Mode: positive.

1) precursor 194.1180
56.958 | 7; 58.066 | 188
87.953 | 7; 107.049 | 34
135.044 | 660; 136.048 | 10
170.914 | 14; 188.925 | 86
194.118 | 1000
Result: Neutral losses: C3H9N to 135.044. Tentatively (4-carboxyphenyl)methyl-trimethylazanium, C[N+](C)(C)Cc1ccc(C(=O)O)cc1 (C11H16NO2, [M]+). tR 0.0 min.
Chance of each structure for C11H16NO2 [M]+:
  (4-carboxyphenyl)methyl-trimethylazanium, C[N+](C)(C)Cc1ccc(C(=O)O)cc1, p=57%
  (3-carboxyphenyl)methyl-trimethylazanium, C[N+](C)(C)Cc1cccc(C(=O)O)c1, p=6%
  something else, p=37%

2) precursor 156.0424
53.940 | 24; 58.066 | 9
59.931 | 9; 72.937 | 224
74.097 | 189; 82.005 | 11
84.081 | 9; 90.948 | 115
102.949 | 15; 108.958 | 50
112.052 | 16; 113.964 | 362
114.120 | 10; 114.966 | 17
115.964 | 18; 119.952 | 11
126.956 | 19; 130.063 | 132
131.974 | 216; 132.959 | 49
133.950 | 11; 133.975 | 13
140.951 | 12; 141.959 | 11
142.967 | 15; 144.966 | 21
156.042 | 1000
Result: Likely inorganic or metal-containing ion. A better scan would help confirm this. tR 0.0 min.

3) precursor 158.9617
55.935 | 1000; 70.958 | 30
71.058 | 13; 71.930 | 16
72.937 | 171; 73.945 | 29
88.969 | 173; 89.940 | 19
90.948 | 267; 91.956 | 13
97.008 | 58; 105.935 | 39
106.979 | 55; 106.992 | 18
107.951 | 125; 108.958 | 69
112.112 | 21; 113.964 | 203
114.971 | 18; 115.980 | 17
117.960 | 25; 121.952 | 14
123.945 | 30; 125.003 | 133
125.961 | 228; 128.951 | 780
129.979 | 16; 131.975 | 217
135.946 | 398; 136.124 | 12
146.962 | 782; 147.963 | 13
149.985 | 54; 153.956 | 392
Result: Likely inorganic or metal-containing ion. tR 0.1 min.

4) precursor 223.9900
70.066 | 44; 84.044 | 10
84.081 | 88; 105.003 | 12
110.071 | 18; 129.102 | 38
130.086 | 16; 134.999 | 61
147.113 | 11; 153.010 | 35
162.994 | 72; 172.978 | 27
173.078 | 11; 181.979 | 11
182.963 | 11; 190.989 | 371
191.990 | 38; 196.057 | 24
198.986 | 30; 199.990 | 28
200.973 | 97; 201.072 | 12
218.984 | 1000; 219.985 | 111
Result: Likely metal adduct ion. tR 0.2 min.

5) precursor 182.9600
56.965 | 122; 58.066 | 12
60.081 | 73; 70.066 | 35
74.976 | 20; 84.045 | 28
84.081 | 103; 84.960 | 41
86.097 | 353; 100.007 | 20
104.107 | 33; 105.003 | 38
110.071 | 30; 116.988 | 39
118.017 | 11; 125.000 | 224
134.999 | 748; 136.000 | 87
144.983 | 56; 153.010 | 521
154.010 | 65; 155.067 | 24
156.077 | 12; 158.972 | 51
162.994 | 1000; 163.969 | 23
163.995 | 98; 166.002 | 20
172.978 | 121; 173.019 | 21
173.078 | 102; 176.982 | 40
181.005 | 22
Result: No annotation. tR 0.2 min.

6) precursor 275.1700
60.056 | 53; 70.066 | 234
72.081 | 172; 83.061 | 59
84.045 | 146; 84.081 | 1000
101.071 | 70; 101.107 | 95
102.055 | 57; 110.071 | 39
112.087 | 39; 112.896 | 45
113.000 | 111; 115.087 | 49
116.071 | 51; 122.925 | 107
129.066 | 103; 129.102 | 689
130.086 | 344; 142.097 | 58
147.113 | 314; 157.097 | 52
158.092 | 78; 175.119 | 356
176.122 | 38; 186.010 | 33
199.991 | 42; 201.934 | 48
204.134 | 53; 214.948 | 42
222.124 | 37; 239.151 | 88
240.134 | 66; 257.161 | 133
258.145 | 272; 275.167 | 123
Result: Neutral losses: NH3 to 258.145, H2O to 257.161. By mass alone: 130.086 C6H12NO2+, 129.102 C6H13N2O+, 84.081 C5H10N+. Commonly read as 84.081 (lysine or pipecolate immonium), though other structures fit. tR 0.2 min.

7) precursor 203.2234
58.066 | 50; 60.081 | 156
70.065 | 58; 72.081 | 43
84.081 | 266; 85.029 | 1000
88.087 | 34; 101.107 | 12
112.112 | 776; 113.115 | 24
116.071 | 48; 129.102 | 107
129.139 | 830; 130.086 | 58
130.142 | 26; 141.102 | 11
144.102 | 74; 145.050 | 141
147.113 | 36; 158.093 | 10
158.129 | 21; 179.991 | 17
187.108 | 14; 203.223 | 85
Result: C10H26N4, seen as [M+H]+; assigned to Spermine, NCCCNCCCCNCCCN. Some main peaks are unassigned, so the spectrum may be mixed. tR 0.2 min.

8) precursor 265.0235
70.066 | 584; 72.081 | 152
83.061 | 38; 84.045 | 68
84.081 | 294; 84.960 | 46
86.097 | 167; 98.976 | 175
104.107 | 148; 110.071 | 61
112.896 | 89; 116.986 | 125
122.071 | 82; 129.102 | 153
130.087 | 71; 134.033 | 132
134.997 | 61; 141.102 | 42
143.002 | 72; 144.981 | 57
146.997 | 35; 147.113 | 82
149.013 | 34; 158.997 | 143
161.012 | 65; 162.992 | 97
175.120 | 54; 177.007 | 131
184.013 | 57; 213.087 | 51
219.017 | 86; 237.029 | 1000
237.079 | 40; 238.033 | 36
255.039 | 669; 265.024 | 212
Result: Likely metal adduct ion. tR 0.2 min.

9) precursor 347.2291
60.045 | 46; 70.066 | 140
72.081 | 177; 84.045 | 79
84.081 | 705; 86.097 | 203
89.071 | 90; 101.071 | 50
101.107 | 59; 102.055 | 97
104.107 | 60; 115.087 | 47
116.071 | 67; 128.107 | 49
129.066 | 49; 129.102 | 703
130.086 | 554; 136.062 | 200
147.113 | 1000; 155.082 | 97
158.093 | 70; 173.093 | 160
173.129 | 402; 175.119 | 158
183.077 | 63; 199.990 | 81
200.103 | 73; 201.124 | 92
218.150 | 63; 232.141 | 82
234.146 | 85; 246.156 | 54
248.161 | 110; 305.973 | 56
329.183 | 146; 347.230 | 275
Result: [M+H]+ of C15H30N4O5; a weak lead is serylisoleucyllysine, CCC(C)C(NC(=O)C(N)CO)C(=O)NC(CCCCN)C(=O)O or something close to it. tR 0.3 min.
Chance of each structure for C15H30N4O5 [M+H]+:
  isoleucylseryllysine, CCC(C)C(N)C(=O)NC(CO)C(=O)NC(CCCCN)C(=O)O, p=13%
  Leu-Ser-Lys, CC(C)CC(N)C(=O)NC(CO)C(=O)NC(CCCCN)C(=O)O, p=9%
  serylisoleucyllysine, CCC(C)C(NC(=O)C(N)CO)C(=O)NC(CCCCN)C(=O)O, p=6%
  serylleucyllysine, CC(C)CC(NC(=O)C(N)CO)C(=O)NC(CCCCN)C(=O)O, p=5%
  something else, p=67%

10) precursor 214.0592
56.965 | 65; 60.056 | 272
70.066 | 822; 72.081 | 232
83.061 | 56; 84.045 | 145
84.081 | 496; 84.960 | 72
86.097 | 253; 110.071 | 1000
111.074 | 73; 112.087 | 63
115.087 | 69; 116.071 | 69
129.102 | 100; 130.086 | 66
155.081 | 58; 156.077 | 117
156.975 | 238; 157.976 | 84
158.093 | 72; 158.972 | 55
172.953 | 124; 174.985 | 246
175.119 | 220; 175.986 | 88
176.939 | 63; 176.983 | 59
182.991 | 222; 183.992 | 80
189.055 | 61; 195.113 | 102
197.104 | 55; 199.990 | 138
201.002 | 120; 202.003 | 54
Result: Tentatively Citrulline, NC(=O)NCCCC(N)C(=O)O (C6H13N3O3, [M+K]+). tR 0.3 min.
Chance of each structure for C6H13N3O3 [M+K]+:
  Citrulline, NC(=O)NCCCC(N)C(=O)O, p=64%
  something else, p=36%

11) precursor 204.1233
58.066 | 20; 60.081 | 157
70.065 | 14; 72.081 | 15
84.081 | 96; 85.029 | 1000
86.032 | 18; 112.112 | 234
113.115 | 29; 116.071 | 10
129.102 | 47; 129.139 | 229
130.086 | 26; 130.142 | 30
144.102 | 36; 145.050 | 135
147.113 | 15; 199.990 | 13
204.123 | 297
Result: Neutral losses: C3H9N to 145.050. [M]+ of C9H18NO4; a weak lead is Acetylcarnitine, CC(=O)OC(CC(=O)O)C[N+](C)(C)C or something close to it. tR 0.3 min.
Chance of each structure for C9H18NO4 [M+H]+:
  Acetylcarnitine, CC(=O)OC(CC(=O)O)C[N+](C)(C)C, p=30%
  something else, p=70%

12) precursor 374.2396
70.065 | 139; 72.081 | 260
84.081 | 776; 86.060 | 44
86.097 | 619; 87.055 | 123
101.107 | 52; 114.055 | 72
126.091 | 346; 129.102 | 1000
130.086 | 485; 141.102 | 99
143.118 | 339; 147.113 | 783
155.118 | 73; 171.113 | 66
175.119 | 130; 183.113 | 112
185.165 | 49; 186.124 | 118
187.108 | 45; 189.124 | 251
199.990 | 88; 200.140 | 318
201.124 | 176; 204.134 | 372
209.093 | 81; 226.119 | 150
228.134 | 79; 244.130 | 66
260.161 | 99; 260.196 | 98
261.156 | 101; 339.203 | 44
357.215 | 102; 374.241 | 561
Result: [M+H]+ of C16H31N5O5; a weak lead is asparagylleucyllysine, CC(C)CC(NC(=O)C(N)CC(N)=O)C(=O)NC(CCCCN)C(=O)O or something close to it. Class: Polypeptides. tR 0.3 min.
Chance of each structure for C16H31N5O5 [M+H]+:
  asparagylleucyllysine, CC(C)CC(NC(=O)C(N)CC(N)=O)C(=O)NC(CCCCN)C(=O)O, p=21%
  asparagylisoleucyllysine, CCC(C)C(NC(=O)C(N)CC(N)=O)C(=O)NC(CCCCN)C(=O)O, p=7%
  something else, p=72%

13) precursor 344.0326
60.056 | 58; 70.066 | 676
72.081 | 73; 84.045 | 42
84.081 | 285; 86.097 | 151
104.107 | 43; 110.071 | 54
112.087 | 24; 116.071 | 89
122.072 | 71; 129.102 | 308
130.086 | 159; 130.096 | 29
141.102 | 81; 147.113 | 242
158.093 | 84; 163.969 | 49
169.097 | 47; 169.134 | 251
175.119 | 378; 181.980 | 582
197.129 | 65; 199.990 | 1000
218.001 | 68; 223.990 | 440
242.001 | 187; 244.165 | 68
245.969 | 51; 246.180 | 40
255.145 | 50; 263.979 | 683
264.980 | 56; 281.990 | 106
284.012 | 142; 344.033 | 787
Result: Neutral losses: C2H4O2 to 284.012, C6H10O5 to 181.980. By mass alone: 129.102 C6H13N2O+, 84.081 C5H10N+, 70.066 C4H8N+. Commonly read as 84.081 (lysine or pipecolate immonium), 70.066 (proline immonium), though other structures fit. tR 0.3 min.

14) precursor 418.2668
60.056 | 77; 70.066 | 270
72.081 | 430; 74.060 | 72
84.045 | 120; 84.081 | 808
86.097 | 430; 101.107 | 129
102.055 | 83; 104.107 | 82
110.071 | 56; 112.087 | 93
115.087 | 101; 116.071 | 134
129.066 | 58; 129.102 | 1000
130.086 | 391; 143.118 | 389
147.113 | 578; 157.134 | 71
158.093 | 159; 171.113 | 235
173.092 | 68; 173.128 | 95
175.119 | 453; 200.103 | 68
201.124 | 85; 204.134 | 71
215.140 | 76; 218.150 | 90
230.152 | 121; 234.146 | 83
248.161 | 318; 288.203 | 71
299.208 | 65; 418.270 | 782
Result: By mass alone: 147.113 C6H15N2O2+, 129.102 C6H13N2O+, 84.081 C5H10N+. Commonly read as 84.081 (lysine or pipecolate immonium), though other structures fit. Candidate ion formulas, none certain: C18H36N5O6+ (100% of fragment height). tR 0.3 min.

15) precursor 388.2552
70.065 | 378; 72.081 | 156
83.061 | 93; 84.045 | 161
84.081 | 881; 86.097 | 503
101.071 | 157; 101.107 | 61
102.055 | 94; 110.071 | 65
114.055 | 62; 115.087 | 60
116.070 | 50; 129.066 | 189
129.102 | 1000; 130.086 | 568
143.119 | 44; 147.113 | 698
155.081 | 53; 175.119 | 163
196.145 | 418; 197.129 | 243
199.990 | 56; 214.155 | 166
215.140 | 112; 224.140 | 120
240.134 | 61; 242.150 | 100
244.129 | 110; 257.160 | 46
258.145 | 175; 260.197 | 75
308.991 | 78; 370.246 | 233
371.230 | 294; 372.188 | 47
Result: Neutral losses: H2O to 370.246. C17H34N5O5+; most likely C17H33N5O5 as [M+H]+. No structure assigned. Class: Polypeptides. tR 0.3 min.
Chance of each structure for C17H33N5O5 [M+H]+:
  glutaminylisoleucyllysine, CCC(C)C(NC(=O)C(N)CCC(N)=O)C(=O)NC(CCCCN)C(=O)O, p=16%
  glutaminylleucyllysine, CC(C)CC(NC(=O)C(N)CCC(N)=O)C(=O)NC(CCCCN)C(=O)O, p=14%
  something else, p=70%

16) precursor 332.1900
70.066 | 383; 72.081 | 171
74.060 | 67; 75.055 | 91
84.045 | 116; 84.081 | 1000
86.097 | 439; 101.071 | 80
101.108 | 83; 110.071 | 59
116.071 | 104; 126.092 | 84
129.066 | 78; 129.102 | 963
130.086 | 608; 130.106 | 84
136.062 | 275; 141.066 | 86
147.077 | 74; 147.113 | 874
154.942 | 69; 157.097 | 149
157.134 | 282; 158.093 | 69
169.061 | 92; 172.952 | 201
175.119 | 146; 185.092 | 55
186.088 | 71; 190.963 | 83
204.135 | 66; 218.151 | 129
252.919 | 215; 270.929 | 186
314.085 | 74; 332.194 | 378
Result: By mass alone: 147.113 C6H15N2O2+, 129.102 C6H13N2O+, 84.081 C5H10N+. Commonly read as 84.081 (lysine or pipecolate immonium), though other structures fit. tR 0.3 min.

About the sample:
Organism: Mus musculus
Acquired on: Q Exactive
Method: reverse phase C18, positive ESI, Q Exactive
Extract: methanol-water (1:1)
Dataset: ABX 3D Mouse Plates 1-16
